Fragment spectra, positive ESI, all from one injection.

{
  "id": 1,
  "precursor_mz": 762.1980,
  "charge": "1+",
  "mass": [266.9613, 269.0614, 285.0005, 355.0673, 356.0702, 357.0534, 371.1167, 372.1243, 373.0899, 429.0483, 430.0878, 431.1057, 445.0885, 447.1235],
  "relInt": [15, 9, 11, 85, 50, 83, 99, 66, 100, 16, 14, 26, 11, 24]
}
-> Likely siloxane background ion. A better scan would help confirm this. (p = 0.93). It comes off at 1081 s.

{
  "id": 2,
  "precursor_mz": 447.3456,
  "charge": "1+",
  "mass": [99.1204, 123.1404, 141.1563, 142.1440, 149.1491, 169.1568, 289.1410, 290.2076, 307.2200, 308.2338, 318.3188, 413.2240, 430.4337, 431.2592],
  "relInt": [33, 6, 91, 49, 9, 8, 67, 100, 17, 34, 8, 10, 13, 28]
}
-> Tentative composition C28H47O4+. A better scan would help confirm this. Much of the strong signal is not assigned to this ion. It comes off at 1090 s.

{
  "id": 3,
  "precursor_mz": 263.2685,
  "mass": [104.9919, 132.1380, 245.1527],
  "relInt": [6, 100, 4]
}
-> Tentative composition C14H35N2O2+. (p = 0.74). It comes off at 1092 s.
Assigned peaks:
- m/z 132.1380 C7H18NO+

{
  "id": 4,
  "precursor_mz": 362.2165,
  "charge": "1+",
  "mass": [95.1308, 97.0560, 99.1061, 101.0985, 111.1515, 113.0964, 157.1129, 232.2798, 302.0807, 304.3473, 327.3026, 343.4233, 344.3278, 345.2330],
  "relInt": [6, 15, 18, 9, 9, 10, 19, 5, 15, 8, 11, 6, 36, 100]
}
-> Ion formula C17H32NO7+; adduct and structure open. A better scan would help confirm this. Much of the strong signal is not assigned to this ion. It comes off at 1095 s.

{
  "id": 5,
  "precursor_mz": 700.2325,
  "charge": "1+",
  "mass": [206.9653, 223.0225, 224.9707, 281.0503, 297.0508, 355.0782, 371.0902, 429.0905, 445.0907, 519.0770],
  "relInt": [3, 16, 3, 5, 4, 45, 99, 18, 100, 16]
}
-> Likely siloxane background ion. A better scan would help confirm this. (p = 0.93). It comes off at 1097 s.

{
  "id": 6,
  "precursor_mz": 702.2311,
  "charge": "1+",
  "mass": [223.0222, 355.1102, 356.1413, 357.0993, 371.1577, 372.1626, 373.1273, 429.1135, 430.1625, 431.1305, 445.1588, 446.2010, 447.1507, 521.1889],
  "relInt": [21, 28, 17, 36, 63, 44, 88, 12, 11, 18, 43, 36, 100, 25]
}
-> Likely siloxane background ion. A better scan would help confirm this. (p = 0.93). It comes off at 1097 s.

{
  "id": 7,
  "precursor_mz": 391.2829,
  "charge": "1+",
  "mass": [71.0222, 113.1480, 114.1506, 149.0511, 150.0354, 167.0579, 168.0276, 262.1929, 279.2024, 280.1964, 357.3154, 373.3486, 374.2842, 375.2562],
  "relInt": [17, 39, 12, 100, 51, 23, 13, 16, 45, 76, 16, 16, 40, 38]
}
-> Tentative composition C24H39O4+. Much of the strong signal is not assigned to this ion. It comes off at 1103 s.

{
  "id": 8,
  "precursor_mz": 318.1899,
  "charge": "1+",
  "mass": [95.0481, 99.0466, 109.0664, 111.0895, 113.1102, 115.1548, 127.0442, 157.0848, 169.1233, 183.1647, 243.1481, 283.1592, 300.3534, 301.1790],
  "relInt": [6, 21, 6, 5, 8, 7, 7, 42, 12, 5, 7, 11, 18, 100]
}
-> Ion formula C15H28NO6+; adduct and structure open. A better scan would help confirm this. Much of the strong signal is not assigned to this ion. It comes off at 1112 s.

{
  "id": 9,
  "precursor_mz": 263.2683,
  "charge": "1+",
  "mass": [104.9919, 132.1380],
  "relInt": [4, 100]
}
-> Tentative composition C14H35N2O2+. (p = 0.74). It comes off at 1115 s.
Assigned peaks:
- m/z 132.1380 C7H18NO+

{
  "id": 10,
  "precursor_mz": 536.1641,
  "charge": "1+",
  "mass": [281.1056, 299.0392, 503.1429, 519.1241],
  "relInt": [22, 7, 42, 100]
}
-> Likely siloxane background ion. A better scan would help confirm this. (p = 0.93). It comes off at 1122 s.

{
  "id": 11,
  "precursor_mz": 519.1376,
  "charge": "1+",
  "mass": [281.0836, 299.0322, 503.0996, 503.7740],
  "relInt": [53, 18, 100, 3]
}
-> Likely siloxane background ion. A better scan would help confirm this. (p = 0.93). It comes off at 1125 s.

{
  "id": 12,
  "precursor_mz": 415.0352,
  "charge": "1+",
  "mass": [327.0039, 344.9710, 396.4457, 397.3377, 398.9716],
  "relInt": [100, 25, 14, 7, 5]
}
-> Likely inorganic or metal-containing ion. A better scan would help confirm this. (p = 0.78). It comes off at 1125 s.

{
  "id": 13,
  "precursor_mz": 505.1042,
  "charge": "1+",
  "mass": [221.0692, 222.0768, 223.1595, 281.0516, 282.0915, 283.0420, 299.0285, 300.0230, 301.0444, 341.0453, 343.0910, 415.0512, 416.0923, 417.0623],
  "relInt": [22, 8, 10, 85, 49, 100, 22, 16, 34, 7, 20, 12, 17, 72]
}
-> Likely siloxane background ion. A better scan would help confirm this. (p = 0.93). It comes off at 1128 s.

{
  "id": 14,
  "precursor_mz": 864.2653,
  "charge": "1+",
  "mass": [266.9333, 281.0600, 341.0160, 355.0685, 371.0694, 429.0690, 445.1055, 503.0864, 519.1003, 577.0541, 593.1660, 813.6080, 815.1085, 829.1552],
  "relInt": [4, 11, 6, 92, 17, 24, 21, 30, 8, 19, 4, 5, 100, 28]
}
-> Likely siloxane background ion. A better scan would help confirm this. (p = 0.93). It comes off at 1135 s.

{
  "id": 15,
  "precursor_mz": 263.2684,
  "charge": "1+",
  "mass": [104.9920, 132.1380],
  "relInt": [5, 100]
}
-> Tentative composition C14H35N2O2+. (p = 0.74). It comes off at 1141 s.
Assigned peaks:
- m/z 132.1380 C7H18NO+

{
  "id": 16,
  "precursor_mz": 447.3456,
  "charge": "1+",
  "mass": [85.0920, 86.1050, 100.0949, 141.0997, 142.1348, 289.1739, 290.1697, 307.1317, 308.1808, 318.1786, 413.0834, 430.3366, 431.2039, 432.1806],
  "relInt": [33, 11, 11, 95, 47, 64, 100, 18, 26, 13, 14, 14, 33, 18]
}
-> Tentative composition C28H47O4+. Much of the strong signal is not assigned to this ion. It comes off at 1151 s.

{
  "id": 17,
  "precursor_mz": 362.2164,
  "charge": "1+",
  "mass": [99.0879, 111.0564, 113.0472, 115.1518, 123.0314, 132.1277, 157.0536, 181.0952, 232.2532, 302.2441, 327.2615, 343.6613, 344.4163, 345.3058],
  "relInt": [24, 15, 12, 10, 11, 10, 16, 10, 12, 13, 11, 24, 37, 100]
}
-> Ion formula C17H32NO7+; adduct and structure open. A better scan would help confirm this. It comes off at 1159 s.

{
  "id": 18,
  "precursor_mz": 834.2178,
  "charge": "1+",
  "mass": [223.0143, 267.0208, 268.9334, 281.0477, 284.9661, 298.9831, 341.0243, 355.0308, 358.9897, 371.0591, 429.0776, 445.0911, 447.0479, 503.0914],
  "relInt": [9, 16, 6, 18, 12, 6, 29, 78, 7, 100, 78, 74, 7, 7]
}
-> Likely siloxane background ion. A better scan would help confirm this. (p = 0.93). It comes off at 1161 s.

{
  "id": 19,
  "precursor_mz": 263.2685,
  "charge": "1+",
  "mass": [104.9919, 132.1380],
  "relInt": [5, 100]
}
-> Tentative composition C14H35N2O2+. (p = 0.74). It comes off at 1163 s.
Assigned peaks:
- m/z 132.1380 C7H18NO+

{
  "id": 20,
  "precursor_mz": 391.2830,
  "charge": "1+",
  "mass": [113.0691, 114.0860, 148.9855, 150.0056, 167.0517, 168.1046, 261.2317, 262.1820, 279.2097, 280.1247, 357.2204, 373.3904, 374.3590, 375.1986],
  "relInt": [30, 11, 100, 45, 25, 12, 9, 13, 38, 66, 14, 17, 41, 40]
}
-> Tentative composition C24H39O4+. Much of the strong signal is not assigned to this ion. It comes off at 1167 s.

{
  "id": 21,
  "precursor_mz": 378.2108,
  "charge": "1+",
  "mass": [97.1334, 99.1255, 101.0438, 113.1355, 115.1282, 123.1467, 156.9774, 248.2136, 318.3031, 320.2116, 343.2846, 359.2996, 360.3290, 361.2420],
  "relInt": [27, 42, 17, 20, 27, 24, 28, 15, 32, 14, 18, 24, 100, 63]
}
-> Tentative composition C17H32NO8+. A better scan would help confirm this. Much of the strong signal is not assigned to this ion. It comes off at 1173 s.

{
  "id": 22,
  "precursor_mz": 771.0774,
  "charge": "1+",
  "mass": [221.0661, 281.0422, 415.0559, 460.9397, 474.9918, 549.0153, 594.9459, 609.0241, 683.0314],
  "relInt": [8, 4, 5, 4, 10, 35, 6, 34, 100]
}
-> Likely siloxane background ion. A better scan would help confirm this. (p = 0.93). It comes off at 1177 s.

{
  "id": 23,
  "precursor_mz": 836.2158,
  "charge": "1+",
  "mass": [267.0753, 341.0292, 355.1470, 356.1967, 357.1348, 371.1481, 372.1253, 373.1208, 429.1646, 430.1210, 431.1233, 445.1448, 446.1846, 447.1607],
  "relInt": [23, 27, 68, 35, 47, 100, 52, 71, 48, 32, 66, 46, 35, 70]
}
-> Likely siloxane background ion. A better scan would help confirm this. (p = 0.93). It comes off at 1179 s.

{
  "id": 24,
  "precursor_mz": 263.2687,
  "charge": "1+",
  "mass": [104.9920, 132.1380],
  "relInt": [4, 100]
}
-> Tentative composition C14H35N2O2+. (p = 0.74). It comes off at 1193 s.
Assigned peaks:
- m/z 132.1380 C7H18NO+

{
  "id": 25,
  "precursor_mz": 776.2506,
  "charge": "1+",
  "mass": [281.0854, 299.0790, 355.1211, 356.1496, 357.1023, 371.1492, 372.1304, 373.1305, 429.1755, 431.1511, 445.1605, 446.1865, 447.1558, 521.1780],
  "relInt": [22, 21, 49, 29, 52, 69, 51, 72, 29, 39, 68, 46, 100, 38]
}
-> Likely siloxane background ion. A better scan would help confirm this. (p = 0.93). It comes off at 1195 s.

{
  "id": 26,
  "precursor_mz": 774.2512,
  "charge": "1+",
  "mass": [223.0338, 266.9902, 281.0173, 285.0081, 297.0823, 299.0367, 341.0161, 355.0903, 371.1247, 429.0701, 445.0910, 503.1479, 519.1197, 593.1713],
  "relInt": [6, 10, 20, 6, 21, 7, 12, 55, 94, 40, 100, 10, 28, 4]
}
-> Likely siloxane background ion. A better scan would help confirm this. (p = 0.93). It comes off at 1199 s.

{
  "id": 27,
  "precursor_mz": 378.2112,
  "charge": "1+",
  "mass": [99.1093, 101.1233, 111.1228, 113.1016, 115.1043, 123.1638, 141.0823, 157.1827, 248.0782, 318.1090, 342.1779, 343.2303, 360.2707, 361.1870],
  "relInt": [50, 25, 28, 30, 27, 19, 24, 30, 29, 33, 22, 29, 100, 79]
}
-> Tentative composition C17H32NO8+. A better scan would help confirm this. Much of the strong signal is not assigned to this ion. It comes off at 1200 s.

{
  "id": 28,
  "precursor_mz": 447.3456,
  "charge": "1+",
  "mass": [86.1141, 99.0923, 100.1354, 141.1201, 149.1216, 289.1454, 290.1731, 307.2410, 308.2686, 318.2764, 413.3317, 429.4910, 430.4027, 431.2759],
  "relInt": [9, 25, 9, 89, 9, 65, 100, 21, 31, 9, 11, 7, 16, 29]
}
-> Tentative composition C28H47O4+. A better scan would help confirm this. Much of the strong signal is not assigned to this ion. It comes off at 1211 s.

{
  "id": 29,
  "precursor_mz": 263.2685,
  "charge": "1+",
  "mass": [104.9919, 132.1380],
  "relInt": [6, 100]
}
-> Tentative composition C14H35N2O2+. (p = 0.74). It comes off at 1221 s.
Assigned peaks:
- m/z 132.1380 C7H18NO+

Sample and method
Mass spectrometer: LTQ Velos ETD
Study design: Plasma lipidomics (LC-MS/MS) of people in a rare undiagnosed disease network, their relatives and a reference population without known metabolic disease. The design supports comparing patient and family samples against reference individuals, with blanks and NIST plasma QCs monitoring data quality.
Method: LC-MS/MS lipidomics positive mode
Run type: blank
Project: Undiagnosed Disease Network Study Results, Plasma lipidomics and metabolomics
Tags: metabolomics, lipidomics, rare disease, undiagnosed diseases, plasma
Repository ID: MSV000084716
